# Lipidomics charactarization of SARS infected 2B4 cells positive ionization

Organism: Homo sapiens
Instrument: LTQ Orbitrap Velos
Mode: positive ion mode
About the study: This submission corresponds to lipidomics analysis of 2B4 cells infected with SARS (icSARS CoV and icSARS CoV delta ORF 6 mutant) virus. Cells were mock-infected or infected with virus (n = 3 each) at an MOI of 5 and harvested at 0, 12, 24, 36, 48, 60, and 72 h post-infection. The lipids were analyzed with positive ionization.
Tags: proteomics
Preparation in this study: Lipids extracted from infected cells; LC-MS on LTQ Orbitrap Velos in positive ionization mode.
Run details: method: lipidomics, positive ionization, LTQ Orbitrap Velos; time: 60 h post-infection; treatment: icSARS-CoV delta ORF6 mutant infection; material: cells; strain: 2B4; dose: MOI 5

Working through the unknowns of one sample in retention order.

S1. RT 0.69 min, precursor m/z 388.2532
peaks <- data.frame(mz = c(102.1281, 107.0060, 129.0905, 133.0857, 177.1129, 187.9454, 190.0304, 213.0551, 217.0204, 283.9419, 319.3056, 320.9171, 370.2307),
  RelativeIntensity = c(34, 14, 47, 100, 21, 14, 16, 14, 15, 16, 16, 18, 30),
  ion = c(NA, NA, "C7H13O2+", "C6H13O3+", "C8H17O4+", NA, NA, NA, NA, NA, NA, NA, NA))
Annotation: Best ion formula, uncertain: C16H38NO9+.

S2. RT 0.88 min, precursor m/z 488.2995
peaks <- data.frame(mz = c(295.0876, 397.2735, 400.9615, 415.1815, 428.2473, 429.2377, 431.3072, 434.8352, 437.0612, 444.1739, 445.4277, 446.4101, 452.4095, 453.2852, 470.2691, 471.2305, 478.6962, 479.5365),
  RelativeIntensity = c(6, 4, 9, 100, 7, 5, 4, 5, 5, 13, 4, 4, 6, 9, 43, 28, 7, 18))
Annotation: Best ion formula, uncertain: C28H42NO6+. This scan alone may not settle the call. Much of the strong signal is not assigned to this ion.

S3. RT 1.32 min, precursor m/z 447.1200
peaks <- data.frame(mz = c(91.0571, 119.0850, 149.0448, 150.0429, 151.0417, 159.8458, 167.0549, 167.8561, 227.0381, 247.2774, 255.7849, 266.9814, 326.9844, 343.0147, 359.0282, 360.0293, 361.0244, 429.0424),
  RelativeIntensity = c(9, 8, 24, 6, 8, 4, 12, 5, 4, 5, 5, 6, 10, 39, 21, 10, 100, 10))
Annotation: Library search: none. Candidate ion formulas, none certain: C21H23N2O7S+ (65% of fragment height). Low-mass fragments fit 119.0850 C9H11+.

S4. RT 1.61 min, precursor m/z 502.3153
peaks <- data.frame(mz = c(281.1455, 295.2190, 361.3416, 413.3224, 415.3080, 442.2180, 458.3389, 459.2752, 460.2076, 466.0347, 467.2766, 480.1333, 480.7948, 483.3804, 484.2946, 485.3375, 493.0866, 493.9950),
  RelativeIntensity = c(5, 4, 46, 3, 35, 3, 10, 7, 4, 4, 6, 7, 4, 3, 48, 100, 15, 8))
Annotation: Best ion formula, uncertain: C29H44NO6+. This scan alone may not settle the call. Much of the strong signal is not assigned to this ion.

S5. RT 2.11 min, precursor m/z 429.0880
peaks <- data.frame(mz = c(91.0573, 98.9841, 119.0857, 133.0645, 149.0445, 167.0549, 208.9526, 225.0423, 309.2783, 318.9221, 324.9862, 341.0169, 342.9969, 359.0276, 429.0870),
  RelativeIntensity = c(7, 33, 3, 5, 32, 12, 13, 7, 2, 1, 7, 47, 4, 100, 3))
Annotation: Likely siloxane background ion.

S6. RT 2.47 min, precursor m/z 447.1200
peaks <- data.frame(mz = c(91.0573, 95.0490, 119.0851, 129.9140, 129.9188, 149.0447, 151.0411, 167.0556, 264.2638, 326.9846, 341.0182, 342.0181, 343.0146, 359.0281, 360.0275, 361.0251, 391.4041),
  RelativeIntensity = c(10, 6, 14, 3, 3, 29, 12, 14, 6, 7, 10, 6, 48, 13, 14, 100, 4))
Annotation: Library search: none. Candidate ion formulas, none certain: C21H23N2O7S+ (72% of fragment height). Low-mass fragments fit 119.0851 C9H11+.

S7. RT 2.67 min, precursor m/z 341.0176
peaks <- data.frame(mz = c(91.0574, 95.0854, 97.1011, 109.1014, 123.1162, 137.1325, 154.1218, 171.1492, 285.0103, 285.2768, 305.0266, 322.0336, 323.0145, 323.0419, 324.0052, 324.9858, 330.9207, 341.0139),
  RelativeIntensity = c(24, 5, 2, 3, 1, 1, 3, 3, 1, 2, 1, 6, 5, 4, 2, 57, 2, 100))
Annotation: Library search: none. Candidate ion formulas, none certain: C14H14ClN2O2S2+ (45% of fragment height). Low-mass fragments fit 95.0854 C7H11+.

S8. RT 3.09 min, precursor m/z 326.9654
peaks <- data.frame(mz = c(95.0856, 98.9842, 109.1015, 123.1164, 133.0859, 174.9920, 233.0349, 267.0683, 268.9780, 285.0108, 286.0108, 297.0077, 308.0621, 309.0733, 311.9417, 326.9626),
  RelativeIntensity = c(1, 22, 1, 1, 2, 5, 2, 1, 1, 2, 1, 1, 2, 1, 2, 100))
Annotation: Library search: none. No confident formula.

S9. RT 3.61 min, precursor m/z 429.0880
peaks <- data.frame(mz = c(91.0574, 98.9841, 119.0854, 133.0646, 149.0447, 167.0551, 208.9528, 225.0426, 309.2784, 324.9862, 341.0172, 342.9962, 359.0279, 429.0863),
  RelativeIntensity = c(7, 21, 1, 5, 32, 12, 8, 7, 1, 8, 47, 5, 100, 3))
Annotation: Likely siloxane background ion.

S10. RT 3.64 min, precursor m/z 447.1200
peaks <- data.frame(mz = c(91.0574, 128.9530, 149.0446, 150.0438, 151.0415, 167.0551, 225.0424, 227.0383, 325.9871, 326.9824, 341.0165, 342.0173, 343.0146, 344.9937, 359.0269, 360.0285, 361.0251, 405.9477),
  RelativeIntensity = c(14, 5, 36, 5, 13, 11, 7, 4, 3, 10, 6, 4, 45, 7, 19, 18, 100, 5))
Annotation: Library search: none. Candidate ion formulas, none certain: C21H23N2O7S+ (68% of fragment height).

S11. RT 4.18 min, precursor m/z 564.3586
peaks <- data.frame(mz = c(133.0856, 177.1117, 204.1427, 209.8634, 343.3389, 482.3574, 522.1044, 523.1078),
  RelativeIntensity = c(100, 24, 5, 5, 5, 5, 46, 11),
  ion = c("C6H13O3+ from *CCOCCOCCO", "C8H17O4+ from *CCOCCOCCOCCO", NA, NA, NA, NA, NA, NA))
Annotation: Likely dodecaethylene glycol, OCCOCCOCCOCCOCCOCCOCCOCCOCCOCCOCCOCCO (C24H50O13, [M+NH4]+). Likely class: Organooxygen compounds.
Candidates for C24H50O13 [M+NH4]+, with the chance of each: dodecaethylene glycol, OCCOCCOCCOCCOCCOCCOCCOCCOCCOCCOCCOCCO 0.82; other 0.18

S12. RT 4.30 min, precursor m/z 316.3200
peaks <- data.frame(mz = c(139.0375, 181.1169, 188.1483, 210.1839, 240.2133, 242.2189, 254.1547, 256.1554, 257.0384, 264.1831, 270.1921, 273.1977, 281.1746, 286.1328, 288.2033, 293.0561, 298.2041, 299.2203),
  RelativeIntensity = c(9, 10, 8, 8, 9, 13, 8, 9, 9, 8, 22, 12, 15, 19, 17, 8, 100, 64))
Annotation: Best ion formula, uncertain: C19H42NO2+. Much of the strong signal is not assigned to this ion.

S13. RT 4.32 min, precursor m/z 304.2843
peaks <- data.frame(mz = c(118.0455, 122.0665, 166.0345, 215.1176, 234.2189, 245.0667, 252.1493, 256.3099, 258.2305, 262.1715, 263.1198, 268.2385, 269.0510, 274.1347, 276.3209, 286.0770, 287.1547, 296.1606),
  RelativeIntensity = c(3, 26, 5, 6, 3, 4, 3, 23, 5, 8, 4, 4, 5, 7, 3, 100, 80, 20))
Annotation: The ion is C17H38NO3+. This scan alone may not settle the call. Much of the strong signal is not assigned to this ion.

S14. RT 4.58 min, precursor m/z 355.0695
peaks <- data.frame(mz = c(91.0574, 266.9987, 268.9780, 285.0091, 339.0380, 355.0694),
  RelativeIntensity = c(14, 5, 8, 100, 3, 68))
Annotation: Likely siloxane background ion.

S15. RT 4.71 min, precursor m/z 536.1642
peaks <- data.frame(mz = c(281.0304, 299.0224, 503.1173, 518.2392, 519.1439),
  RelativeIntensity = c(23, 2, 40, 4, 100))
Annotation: Likely siloxane background ion. This scan alone may not settle the call.

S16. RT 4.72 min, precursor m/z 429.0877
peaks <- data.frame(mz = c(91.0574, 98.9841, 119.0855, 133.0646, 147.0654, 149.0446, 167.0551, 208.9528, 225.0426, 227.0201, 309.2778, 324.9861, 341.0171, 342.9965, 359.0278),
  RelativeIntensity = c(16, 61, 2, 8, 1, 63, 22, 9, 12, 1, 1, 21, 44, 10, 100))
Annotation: Likely siloxane background ion.

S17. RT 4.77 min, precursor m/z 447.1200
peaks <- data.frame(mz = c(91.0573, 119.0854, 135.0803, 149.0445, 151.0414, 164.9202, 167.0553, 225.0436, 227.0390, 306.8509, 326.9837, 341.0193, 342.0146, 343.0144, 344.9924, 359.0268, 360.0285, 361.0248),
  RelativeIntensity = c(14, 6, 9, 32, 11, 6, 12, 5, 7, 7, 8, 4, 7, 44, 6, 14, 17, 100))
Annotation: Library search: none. Candidate ion formulas, none certain: C21H23N2O7S+ (71% of fragment height). Low-mass fragments fit 119.0854 C9H11+.

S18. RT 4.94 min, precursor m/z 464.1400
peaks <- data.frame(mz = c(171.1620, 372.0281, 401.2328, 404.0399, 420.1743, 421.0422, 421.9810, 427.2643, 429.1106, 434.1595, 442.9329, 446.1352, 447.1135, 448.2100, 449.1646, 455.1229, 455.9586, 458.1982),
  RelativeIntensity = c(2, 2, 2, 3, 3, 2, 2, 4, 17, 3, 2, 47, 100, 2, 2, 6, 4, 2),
  ion = c(NA, NA, NA, NA, NA, NA, NA, NA, NA, NA, NA, NA, "C25H17F2N2O4+ (NH3 lost)", NA, NA, NA, NA, NA))
Annotation: Best ion formula, uncertain: C25H20F2N3O4+.

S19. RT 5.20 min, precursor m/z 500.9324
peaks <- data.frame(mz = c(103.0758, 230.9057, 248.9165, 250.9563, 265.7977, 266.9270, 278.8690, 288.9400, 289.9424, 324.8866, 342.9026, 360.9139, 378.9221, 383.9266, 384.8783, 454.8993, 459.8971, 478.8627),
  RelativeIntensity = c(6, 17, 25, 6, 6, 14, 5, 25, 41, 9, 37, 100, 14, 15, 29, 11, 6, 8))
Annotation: Likely inorganic or metal-containing ion.

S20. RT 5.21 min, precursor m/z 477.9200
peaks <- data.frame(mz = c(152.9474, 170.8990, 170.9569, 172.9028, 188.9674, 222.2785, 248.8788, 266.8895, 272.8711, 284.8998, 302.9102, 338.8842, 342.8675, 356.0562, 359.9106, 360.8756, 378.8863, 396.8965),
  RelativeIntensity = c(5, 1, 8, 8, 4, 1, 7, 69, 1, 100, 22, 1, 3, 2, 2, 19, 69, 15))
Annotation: Likely inorganic or metal-containing ion.

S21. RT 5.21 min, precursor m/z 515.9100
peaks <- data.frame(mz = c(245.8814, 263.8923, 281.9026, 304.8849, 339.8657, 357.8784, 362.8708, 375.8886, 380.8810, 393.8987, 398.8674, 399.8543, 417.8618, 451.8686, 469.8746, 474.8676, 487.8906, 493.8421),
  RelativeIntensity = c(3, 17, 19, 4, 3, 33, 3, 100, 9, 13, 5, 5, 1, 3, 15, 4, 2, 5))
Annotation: Likely inorganic or metal-containing ion.

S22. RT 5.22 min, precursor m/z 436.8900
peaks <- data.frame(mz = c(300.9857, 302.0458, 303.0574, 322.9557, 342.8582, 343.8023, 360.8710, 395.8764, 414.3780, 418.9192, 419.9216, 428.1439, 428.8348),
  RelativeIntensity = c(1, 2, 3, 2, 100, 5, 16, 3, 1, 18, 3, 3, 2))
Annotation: Likely inorganic or metal-containing ion.

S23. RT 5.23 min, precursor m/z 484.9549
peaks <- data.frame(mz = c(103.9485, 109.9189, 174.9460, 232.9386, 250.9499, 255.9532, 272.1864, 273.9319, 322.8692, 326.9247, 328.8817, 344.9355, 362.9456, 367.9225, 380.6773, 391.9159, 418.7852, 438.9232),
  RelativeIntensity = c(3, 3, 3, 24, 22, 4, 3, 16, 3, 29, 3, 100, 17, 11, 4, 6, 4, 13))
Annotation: Likely inorganic or metal-containing ion.

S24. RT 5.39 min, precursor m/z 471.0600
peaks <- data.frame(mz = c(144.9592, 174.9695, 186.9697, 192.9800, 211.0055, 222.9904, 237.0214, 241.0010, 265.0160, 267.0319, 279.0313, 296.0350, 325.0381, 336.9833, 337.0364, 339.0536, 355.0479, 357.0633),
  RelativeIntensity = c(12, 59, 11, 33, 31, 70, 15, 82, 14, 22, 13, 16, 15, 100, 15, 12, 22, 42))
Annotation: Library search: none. Candidate ion formulas, none certain: C19H19O12S+ (100% of fragment height).

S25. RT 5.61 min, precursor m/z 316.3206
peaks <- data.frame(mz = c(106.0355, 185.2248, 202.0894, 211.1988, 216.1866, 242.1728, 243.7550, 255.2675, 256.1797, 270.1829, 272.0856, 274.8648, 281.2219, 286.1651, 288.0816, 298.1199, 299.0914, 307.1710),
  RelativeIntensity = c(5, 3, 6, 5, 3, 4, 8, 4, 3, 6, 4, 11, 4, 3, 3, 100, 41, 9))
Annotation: Best ion formula, uncertain: C19H42NO2+. Much of the strong signal is not assigned to this ion.
